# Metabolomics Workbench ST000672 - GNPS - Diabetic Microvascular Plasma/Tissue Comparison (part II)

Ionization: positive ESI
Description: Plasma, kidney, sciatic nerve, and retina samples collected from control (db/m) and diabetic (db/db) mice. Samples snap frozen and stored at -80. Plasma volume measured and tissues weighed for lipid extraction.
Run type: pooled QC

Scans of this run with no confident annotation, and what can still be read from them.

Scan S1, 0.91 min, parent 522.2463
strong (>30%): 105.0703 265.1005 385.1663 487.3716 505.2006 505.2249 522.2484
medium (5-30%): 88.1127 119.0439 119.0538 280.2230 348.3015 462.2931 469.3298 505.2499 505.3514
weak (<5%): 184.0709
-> Low-mass fragments fit 105.0703 C8H9+, 88.1127 C5H14N+.

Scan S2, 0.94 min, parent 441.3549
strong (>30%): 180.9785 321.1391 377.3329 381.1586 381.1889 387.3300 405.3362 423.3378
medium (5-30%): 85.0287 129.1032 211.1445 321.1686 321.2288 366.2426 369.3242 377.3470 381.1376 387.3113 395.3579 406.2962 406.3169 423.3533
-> Mass differences fit 2 H2O to 405.3362. Low-mass fragments fit 129.1032 C6H13N2O+, 85.0287 C4H5O2+.

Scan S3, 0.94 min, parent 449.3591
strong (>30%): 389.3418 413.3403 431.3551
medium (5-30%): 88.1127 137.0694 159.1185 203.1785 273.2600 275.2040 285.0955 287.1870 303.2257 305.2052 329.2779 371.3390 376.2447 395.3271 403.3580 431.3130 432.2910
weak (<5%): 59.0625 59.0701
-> Tentative formulas, best first: C28H49O4+ (39% of fragment height). Mass differences fit 2 H2O to 413.3403. Low-mass fragments fit 88.1127 C5H14N+.

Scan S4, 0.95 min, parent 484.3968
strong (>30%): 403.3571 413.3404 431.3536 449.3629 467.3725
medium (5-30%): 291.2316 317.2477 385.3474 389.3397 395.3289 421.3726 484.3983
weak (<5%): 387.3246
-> Ion formula probably C28H54NO5+. Estimated probability 0.69.
Fragment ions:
- 484.3983 = precursor
- 467.3725 = C28H51O5+ (NH3 lost)
- 449.3629 = C28H49O4+ (H2O + NH3 lost)
- 431.3536 = C28H47O3+ (2 H2O + NH3 lost)
- 413.3404 = C28H45O2+ (H9NO3 lost)
- 403.3571 = C27H47O2+ (CH7NO3 lost)
- 387.3246 = C26H43O2+ (C2H11NO3 lost)
- 385.3474 = C27H45O+ (CH9NO4 lost)

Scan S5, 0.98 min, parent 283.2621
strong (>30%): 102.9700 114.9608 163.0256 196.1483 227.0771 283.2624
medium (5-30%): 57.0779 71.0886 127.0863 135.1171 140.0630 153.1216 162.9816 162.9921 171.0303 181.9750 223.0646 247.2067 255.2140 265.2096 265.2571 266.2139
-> Ion formula probably C18H35O2+. Much of the strong signal is not assigned to this ion.

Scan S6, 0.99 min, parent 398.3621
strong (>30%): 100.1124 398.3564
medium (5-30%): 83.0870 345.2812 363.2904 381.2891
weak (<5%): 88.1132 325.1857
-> Tentative formulas, best first: C24H48NO3+ (29% of fragment height). Low-mass fragments fit 100.1124 C6H14N+.

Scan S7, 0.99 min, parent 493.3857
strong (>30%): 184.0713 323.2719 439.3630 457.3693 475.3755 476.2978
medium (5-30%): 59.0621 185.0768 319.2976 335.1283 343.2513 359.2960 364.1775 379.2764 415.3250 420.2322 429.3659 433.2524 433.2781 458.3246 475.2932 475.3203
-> Mass differences fit H2O to 475.3755.

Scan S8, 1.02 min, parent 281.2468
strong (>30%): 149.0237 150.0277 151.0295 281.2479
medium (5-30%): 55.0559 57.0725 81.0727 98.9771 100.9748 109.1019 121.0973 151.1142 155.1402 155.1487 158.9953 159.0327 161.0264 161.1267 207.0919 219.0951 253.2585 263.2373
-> Ion formula probably C18H33O2+. This scan alone may not settle the call. Much of the strong signal is not assigned to this ion.

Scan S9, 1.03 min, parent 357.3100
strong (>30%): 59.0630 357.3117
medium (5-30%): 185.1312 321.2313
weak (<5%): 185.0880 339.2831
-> Ion formula probably C20H41N2O3+. This ion alone may not settle the call.

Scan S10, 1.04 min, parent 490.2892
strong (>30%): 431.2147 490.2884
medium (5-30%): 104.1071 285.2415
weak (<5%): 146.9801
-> The ion is C22H46NNaO7P+. This ion alone may not settle the call.

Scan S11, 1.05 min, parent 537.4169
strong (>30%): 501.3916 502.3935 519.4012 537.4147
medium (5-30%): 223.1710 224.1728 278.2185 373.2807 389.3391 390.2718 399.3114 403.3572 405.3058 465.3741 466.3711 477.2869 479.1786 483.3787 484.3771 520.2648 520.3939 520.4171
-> Mass differences fit NH3 to 520.3939.

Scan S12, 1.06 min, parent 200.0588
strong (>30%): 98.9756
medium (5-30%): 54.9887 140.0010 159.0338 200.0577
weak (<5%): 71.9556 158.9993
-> Reads as calcium adduct ion (CaC7H14NO3+). Estimated probability 0.58.

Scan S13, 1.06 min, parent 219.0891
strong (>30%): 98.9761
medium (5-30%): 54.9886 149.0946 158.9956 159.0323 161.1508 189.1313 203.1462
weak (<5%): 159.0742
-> Reads as metal adduct ion. Estimated probability 0.71.

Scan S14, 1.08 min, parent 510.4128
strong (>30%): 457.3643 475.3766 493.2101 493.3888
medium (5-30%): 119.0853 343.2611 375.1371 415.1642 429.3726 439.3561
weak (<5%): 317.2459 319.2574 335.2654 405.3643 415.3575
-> Mass differences fit NH3 to 493.3888, H2O + NH3 to 475.3766. Low-mass fragments fit 119.0853 C9H11+.

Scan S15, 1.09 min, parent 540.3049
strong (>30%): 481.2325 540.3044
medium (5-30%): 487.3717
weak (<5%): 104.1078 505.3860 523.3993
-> Ion formula probably C26H48NNaO7P+. The call may need more than this one scan. Estimated probability 0.62.
Fragment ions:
- 540.3044 = precursor
- 481.2325 = C23H39NaO7P+ (C3H9N lost)
- 104.1078 = C5H14NO+
